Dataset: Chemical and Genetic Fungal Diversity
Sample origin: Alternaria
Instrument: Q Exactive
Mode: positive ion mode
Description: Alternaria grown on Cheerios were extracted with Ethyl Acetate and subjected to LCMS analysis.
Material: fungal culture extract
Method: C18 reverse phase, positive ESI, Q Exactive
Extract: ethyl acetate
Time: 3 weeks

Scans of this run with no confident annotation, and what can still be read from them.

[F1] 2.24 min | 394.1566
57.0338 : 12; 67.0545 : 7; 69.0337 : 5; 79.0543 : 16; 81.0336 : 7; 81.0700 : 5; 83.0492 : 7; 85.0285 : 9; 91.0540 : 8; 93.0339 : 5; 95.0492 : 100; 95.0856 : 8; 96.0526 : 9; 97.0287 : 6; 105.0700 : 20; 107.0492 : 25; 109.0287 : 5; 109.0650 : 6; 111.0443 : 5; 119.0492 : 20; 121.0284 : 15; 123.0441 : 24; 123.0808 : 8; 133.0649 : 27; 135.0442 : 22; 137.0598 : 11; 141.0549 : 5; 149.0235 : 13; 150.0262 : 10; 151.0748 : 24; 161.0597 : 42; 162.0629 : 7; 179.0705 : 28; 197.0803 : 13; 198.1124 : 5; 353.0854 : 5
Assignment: Candidate ion formulas, none certain: C23H25NO3P+ (score 0.65, explains 89%). Top candidate: [M+H]+ of C23H24NO3P. Under C23H25NO3P+: peaks explained: 105.0700 C8H9+, 95.0856 C7H11+, 91.0540 C7H7+, 81.0700 C6H9+, 79.0543 C6H7+, 67.0545 C5H7+.

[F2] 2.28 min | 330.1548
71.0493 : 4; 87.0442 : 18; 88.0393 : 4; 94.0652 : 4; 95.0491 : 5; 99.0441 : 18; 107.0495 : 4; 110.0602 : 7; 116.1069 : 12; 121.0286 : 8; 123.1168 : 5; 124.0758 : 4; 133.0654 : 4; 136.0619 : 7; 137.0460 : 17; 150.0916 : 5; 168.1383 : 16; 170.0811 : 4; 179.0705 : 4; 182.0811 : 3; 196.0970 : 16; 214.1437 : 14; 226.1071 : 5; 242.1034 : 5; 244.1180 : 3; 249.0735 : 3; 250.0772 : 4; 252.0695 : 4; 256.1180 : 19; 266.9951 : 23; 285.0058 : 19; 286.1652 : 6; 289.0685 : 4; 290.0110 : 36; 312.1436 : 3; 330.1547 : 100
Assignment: Ion formula C15H24NO7+; adduct and structure open.
Peaks:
  330.1547 precursor
  312.1436 C15H22NO6+ loss of H2O
  286.1652 C14H24NO5+ loss of CO2
  256.1180 C12H18NO5+ loss of C3H6O2
  244.1180 C11H18NO5+ loss of C4H6O2
  242.1034 C11H16NO5+ loss of C4H8O2
  226.1071 C11H16NO4+
  214.1437 C11H20NO3+
  196.0970 C10H14NO3+
  182.0811 C9H12NO3+
  179.0705 C10H11O3+
  170.0811 C8H12NO3+
  168.1383 C10H18NO+
  150.0916 C9H12NO+
  133.0654 C9H9O+
  124.0758 C7H10NO+
  123.1168 C9H15+
  121.0286 C7H5O2+
  116.1069 C6H14NO+
  110.0602 C6H8NO+
  107.0495 C7H7O+
  99.0441 C5H7O2+
  95.0491 C6H7O+
  94.0652 C6H8N+
  88.0393 C3H6NO2+
  87.0442 C4H7O2+
  71.0493 C4H7O+

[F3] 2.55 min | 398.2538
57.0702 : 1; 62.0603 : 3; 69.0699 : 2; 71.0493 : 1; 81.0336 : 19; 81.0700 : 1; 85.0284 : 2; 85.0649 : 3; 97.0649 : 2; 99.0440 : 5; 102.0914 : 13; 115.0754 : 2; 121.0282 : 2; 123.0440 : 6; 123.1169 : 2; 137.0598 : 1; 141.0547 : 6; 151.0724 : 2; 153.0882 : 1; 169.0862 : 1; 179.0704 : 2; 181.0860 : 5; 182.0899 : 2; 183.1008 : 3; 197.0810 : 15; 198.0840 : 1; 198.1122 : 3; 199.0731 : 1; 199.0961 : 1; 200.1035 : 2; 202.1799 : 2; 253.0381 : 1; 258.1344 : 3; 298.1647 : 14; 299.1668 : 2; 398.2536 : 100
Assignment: Tentative composition C21H36NO6+.
Peaks:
  398.2536 precursor
  298.1647 C15H24NO5+
  258.1344 C12H20NO5+
  202.1799 C11H24NO2+
  199.0961 C10H15O4+
  198.1122 C10H16NO3+
  197.0810 C10H13O4+
  183.1008 C10H15O3+
  181.0860 C10H13O3+
  179.0704 C10H11O3+
  169.0862 C9H13O3+
  141.0547 C7H9O3+
  137.0598 C8H9O2+
  123.1169 C9H15+
  123.0440 C7H7O2+
  121.0282 C7H5O2+
  115.0754 C6H11O2+
  102.0914 C5H12NO+
  99.0440 C5H7O2+
  97.0649 C6H9O+
  85.0649 C5H9O+
  85.0284 C4H5O2+
  81.0700 C6H9+
  81.0336 C5H5O+
  71.0493 C4H7O+
  69.0699 C5H9+
  62.0603 C2H8NO+
  57.0702 C4H9+

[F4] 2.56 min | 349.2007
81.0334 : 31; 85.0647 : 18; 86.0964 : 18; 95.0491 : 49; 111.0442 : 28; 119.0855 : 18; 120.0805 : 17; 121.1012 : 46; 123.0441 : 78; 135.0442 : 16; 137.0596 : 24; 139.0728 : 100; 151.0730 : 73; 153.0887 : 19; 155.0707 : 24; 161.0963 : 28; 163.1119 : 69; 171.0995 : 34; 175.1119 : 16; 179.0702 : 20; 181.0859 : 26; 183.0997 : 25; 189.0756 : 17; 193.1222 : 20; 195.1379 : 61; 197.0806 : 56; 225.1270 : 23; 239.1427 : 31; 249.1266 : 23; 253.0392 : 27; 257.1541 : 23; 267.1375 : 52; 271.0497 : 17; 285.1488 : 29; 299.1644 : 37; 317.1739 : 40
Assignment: Mass differences fit CH4O to 317.1739. Fragments with one fitting formula: 163.1119 C11H15O+, 155.0707 C8H11O3+, 123.0441 C7H7O2+, 121.1012 C9H13+, 120.0805 C8H10N+, 119.0855 C9H11+, 111.0442 C6H7O2+, 95.0491 C6H7O+, 86.0964 C5H12N+, 85.0647 C5H9O+, 81.0334 C5H5O+. Possible markers: 120.0805 (phenylalanine immonium), 86.0964 (leucine or isoleucine immonium).

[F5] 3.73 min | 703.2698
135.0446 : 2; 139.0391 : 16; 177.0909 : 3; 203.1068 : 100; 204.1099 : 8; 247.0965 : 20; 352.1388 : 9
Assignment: Likely formula C17H21NO7 ([2M+H]+, ion C34H43N2O14+). This ion alone may not settle the call.
Peaks:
  352.1388 C17H22NO7+
  247.0965 C14H15O4+
  203.1068 C13H15O2+
  139.0391 C7H7O3+

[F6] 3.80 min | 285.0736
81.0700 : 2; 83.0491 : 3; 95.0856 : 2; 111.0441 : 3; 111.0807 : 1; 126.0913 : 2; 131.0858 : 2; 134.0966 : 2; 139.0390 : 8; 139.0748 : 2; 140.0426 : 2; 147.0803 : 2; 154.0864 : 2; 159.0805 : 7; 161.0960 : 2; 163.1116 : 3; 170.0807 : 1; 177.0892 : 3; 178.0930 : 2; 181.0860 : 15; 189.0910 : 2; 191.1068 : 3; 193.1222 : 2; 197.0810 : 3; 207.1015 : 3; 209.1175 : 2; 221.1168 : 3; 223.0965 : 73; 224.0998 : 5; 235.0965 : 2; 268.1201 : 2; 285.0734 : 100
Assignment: Ion formula C14H14NaO5+; adduct and structure open. This ion alone may not settle the call.

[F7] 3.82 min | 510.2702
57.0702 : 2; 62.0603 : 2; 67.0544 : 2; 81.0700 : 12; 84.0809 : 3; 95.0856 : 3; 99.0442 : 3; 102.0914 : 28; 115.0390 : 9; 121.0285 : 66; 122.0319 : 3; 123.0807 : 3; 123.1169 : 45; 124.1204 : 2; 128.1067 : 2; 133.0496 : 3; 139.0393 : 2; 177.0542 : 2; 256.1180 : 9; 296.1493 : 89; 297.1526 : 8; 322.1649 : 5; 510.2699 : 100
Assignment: Candidate ion formulas, none certain: C26H40NO9+ (score 0.84, explains 91%). Under C26H40NO9+: main product ions: 322.1649 C17H24NO5+, 296.1493 C15H22NO5+, 256.1180 C12H18NO5+, 123.1169 C9H15+, 121.0285 C7H5O2+, 115.0390 C5H7O3+, 81.0700 C6H9+.

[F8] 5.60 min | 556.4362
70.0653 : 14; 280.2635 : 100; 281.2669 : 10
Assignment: Tentative composition C35H58NO4+.
Peaks:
  280.2635 C18H34NO+
  70.0653 C4H8N+
